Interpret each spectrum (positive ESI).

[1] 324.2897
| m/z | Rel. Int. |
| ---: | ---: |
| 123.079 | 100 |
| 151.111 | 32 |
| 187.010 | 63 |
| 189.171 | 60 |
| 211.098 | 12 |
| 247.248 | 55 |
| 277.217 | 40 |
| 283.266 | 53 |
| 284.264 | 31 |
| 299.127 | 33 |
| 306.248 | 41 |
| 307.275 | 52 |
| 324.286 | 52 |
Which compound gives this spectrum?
Tentative composition C20H38NO2+. Elutes at 6.6 min.

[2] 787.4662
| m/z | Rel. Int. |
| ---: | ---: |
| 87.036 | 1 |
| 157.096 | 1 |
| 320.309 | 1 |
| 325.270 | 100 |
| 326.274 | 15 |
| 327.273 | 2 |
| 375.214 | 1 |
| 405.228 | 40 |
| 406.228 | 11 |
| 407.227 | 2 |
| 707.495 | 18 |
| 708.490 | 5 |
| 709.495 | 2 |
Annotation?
Tentative composition C36H76NaO12S2+. Class: Organic sulfuric acids and derivatives. Confidence 0.88. Elutes at 6.5 min.
Peak formulas, by exact mass: 325.270 C18H38NaO3+; 707.495 C35H72NaO12+
Structure candidates for C18H38O6S [2M+Na]+, most likely first: 2-(2-tetradecoxyethoxy)ethyl hydrogen sulfate, CCCCCCCCCCCCCCOCCOCCOS(=O)(=O)O: 0.30; something else: 0.70

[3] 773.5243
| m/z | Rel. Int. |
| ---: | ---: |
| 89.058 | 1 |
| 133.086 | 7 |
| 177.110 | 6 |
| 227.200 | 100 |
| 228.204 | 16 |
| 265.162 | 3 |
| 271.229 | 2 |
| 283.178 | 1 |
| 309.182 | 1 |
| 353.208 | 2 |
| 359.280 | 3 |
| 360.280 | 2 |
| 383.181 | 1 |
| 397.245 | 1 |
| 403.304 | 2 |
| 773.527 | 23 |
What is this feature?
[M+H]+ of C38H76O15; probably CCCCCCCCCCCC(=O)OCCOCCOCCOCCOCCOCCOCCOCCOCCOCCOCCOCCOCCO or a near isomer. Class: Fatty Acyls. Confidence 0.71. Elutes at 6.3 min.
Peak formulas, by exact mass: 133.086 C6H13O3+; 227.200 C14H27O2+; 773.527 precursor
Structure candidates for C38H76O15 [M+H]+, most likely first: CCCCCCCCCCCC(=O)OCCOCCOCCOCCOCCOCCOCCOCCOCCOCCOCCOCCOCCO: 0.71; something else: 0.29

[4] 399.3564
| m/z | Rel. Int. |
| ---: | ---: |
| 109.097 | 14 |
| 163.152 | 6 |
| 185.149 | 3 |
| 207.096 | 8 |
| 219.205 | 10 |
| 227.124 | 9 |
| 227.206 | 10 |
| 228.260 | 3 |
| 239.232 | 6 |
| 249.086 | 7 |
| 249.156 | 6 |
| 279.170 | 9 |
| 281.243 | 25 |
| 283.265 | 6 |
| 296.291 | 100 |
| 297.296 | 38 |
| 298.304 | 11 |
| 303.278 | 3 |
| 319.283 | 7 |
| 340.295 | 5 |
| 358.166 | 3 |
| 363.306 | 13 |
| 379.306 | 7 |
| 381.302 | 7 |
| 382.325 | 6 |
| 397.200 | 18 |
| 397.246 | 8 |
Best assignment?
Likely formula C23H46N2O3 ([M+H]+, ion C23H47N2O3+). Some main peaks are unassigned, so the spectrum may be mixed. Elutes at 6.4 min.

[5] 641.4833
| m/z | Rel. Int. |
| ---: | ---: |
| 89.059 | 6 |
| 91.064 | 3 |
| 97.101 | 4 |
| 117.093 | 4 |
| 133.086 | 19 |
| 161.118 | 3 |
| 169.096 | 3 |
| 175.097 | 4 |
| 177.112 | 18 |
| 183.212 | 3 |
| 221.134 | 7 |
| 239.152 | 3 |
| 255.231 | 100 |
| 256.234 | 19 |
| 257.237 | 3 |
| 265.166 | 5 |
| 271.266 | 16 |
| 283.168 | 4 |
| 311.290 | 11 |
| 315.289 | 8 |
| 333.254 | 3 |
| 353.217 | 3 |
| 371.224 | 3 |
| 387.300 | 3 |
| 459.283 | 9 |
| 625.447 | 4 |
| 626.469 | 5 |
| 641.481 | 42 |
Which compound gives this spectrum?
Likely formula C33H68O11 ([M+H]+, ion C33H69O11+). Class: Organooxygen compounds. Confidence 0.82. Elutes at 7.0 min.
Peak formulas, by exact mass: 89.059 C4H9O2+; 97.101 C7H13+; 133.086 C6H13O3+; 175.097 C8H15O4+; 177.112 C8H17O4+; 255.231 C16H31O2+; 265.166 C12H25O6+; 315.289 C19H39O3+; 459.283 C20H43O11+; 625.447 C32H65O11+; 641.481 precursor
Structure candidates for C33H68O11 [M+H]+, most likely first: C13-Alcohol-10-ethoxylate, CCCCCCCCCCCCCOCCOCCOCCOCCOCCOCCOCCOCCOCCOCCO: 0.46; something else: 0.54

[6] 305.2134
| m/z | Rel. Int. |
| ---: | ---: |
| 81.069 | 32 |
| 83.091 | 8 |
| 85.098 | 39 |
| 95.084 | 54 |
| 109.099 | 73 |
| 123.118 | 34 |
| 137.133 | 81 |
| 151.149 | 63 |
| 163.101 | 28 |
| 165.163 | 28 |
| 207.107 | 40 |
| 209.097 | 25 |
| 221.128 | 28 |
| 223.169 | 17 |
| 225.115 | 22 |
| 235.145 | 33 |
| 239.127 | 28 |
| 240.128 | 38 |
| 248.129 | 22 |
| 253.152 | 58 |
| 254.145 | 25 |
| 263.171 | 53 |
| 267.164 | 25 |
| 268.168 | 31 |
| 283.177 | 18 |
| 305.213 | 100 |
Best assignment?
By mass alone: 137.133 C10H17+, 123.118 C9H15+. Elutes at 6.1 min.

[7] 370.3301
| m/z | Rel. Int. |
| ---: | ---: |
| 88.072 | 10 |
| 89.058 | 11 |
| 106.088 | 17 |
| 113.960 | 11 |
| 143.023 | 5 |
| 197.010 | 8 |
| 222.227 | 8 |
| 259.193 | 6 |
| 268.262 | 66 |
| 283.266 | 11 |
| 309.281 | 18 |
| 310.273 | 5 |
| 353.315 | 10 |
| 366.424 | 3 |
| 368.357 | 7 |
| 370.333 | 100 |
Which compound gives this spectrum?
Tentative composition C22H44NO3+. Elutes at 6.4 min.

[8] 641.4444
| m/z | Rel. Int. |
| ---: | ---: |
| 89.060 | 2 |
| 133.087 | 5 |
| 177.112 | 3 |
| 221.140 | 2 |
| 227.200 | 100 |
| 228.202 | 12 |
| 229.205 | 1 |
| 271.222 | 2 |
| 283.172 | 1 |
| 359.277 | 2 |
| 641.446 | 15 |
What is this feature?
[M+H]+ of C32H64O12; probably CCCCCCCCCCCC(=O)OCCOCCOCCOCCOCCOCCOCCOCCOCCOCCO or a near isomer. Confidence 0.78. Elutes at 6.3 min.
Peak formulas, by exact mass: 133.087 C6H13O3+; 227.200 C14H27O2+; 641.446 precursor
Structure candidates for C32H64O12 [M+H]+, most likely first: CCCCCCCCCCCC(=O)OCCOCCOCCOCCOCCOCCOCCOCCOCCOCCO: 0.78; something else: 0.22

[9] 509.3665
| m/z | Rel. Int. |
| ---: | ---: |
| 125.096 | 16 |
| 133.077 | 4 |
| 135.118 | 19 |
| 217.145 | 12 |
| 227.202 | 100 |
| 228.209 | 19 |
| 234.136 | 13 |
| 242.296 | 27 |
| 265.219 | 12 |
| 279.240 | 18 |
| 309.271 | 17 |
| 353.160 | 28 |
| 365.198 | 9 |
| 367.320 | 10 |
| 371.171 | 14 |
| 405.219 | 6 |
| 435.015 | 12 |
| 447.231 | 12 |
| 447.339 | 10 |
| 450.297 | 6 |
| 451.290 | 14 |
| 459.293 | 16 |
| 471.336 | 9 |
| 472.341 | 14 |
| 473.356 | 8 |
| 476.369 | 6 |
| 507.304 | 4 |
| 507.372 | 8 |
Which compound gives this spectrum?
Tentative composition C26H53O9+. A better scan would help confirm this. Elutes at 6.4 min.

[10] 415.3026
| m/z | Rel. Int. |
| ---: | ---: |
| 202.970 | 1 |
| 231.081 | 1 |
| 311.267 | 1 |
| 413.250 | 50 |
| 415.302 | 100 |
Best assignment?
Ion formula C21H44NaO6+; adduct and structure open. Another ion of the same compound would help confirm this. Elutes at 6.3 min.

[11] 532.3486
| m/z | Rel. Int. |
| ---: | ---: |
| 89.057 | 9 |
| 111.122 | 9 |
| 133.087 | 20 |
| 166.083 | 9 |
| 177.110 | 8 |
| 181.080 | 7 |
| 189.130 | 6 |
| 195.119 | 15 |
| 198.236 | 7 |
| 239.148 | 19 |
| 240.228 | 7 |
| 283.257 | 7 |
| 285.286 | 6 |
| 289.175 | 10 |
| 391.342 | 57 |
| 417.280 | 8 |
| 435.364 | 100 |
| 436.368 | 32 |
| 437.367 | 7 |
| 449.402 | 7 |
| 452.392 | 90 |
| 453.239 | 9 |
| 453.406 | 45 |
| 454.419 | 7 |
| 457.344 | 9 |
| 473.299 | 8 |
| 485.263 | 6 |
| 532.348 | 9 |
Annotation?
Tentative composition C24H54NO9S+. A better scan would help confirm this. Confidence 0.74. Elutes at 6.8 min.
Peak formulas, by exact mass: 133.087 C6H13O3+; 189.130 C10H21OS+; 195.119 C12H19S+; 239.148 C10H23O6+; 391.342 C22H47O5+; 435.364 C24H51O6+; 532.348 precursor
Structure candidates for C24H50O9S [M+NH4]+, most likely first: CCCCCCCCCCCCCCOCCOCCOCCOCCOCCOS(=O)(=O)O: 0.33; something else: 0.67

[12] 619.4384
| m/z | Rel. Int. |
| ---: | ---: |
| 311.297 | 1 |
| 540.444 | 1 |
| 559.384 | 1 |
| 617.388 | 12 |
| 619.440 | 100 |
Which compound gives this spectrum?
Tentative composition C31H64NaO10+. Another ion of the same compound would help confirm this. Elutes at 7.0 min.

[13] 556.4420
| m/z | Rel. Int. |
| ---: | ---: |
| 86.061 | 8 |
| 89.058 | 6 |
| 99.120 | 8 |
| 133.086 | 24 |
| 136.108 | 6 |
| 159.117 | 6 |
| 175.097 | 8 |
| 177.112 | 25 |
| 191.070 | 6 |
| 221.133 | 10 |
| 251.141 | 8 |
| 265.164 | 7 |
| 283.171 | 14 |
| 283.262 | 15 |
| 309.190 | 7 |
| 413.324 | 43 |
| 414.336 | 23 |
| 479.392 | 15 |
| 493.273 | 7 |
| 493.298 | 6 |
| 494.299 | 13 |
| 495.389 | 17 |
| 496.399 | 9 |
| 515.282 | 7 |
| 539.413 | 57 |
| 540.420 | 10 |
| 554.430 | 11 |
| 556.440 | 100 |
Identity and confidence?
Likely formula C28H58O9 ([M+NH4]+, ion C28H62NO9+). Confidence 0.90. Elutes at 6.7 min.
Peak formulas, by exact mass: 133.086 C6H13O3+; 159.117 C12H15+; 175.097 C8H15O4+; 177.112 C8H17O4+; 191.070 C11H11O3+; 221.133 C17H17+; 265.164 C12H25O6+; 283.262 C18H35O2+; 479.392 C26H55O7+; 495.389 C26H55O8+; 539.413 C28H59O9+; 556.440 precursor
Structure candidates for C28H58O9 [M+NH4]+, most likely first: Octaethylene glycol monododecyl ether, CCCCCCCCCCCCOCCOCCOCCOCCOCCOCCOCCOCCO: 0.49; something else: 0.51

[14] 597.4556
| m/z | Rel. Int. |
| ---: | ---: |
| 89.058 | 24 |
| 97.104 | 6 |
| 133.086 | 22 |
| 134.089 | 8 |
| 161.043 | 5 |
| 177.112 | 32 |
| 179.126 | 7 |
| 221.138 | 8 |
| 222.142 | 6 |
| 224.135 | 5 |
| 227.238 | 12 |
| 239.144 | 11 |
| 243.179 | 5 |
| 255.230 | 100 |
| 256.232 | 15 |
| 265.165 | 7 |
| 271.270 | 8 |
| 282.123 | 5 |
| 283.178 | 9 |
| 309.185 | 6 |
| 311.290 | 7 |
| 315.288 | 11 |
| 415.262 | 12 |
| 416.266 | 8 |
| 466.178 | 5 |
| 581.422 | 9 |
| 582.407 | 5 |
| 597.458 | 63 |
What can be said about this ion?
Likely formula C31H64O10 ([M+H]+, ion C31H65O10+). Class: Organooxygen compounds. Confidence 0.84. Elutes at 7.0 min.
Peak formulas, by exact mass: 133.086 C6H13O3+; 177.112 C8H17O4+; 179.126 C8H19O4+; 221.138 C10H21O5+; 227.238 C15H31O+; 239.144 C17H19O+; 255.230 C16H31O2+; 265.165 C12H25O6+; 315.288 C19H39O3+; 581.422 C30H61O10+; 597.458 precursor
Structure candidates for C31H64O10 [M+H]+, most likely first: CCCCCCCCCCCCCOCCOCCOCCOCCOCCOCCOCCOCCOCCO: 0.31; CC(C)CCCCCCCCCCOCCOCCOCCOCCOCCOCCOCCOCCOCCO: 0.05; CCCCCCCCCCC(C)COCCOCCOCCOCCOCCOCCOCCOCCOCCO: 0.04; something else: 0.60

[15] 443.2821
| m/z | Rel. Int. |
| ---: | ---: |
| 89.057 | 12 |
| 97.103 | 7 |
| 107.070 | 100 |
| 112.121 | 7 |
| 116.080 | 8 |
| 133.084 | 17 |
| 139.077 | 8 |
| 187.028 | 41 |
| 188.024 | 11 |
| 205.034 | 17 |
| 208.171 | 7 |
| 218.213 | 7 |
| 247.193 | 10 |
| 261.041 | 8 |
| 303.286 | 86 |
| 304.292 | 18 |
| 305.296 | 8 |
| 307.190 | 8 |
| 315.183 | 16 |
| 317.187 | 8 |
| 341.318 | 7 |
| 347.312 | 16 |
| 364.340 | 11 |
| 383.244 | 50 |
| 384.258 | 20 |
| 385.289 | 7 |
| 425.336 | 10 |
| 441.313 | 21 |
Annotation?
Tentative composition C20H43O10+. This spectrum alone may not be enough to confirm it. Some main peaks are unassigned, so the spectrum may be mixed. Elutes at 6.5 min.

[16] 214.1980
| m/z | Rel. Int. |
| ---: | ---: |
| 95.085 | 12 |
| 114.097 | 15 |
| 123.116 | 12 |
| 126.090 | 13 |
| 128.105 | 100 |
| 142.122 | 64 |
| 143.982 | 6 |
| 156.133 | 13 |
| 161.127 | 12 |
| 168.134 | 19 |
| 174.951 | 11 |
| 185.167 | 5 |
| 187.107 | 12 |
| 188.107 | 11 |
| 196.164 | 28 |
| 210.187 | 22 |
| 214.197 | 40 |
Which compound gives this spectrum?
No confident match or formula. Elutes at 6.4 min.

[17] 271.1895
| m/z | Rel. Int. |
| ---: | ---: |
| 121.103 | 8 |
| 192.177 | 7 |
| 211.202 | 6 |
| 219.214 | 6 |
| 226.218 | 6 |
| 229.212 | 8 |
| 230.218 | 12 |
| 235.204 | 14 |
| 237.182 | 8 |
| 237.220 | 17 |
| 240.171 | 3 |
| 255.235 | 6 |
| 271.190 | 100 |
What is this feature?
Tentative composition C15H27O4+. A better scan would help confirm this. Elutes at 6.2 min.

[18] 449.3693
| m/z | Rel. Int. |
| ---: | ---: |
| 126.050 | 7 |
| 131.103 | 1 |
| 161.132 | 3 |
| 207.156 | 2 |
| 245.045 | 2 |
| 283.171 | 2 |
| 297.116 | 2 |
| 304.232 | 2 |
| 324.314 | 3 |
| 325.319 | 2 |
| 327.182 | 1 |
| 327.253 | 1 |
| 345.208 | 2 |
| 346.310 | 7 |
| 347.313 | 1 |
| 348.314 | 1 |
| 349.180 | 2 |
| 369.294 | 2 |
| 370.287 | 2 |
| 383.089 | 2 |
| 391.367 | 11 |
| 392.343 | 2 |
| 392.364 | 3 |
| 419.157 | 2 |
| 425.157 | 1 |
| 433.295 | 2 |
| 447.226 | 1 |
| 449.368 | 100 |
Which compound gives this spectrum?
Ion formula C25H50N2NaO3+; adduct and structure open. Another ion of the same compound would help confirm this. Elutes at 6.4 min.

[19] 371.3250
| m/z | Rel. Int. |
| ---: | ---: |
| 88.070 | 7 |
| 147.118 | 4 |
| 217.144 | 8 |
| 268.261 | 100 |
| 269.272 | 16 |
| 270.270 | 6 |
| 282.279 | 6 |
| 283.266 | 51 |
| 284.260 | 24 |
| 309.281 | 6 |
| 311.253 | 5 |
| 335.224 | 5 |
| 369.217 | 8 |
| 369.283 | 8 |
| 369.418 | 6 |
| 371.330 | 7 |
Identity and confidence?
Tentative composition C21H43N2O3+. A better scan would help confirm this. Confidence 0.81. Elutes at 6.4 min.
Peak formulas, by exact mass: 268.261 C17H34NO+; 282.279 C18H36NO+; 284.260 C17H34NO2+; 309.281 C20H37O2+; 371.330 precursor

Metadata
Species: Homo sapiens
MS platform: maXis
Preparation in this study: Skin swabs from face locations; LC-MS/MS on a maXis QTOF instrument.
Time: day 14, 84 hours after use
Treatment: Colgate facial cleanser
Material: facial skin swab
Data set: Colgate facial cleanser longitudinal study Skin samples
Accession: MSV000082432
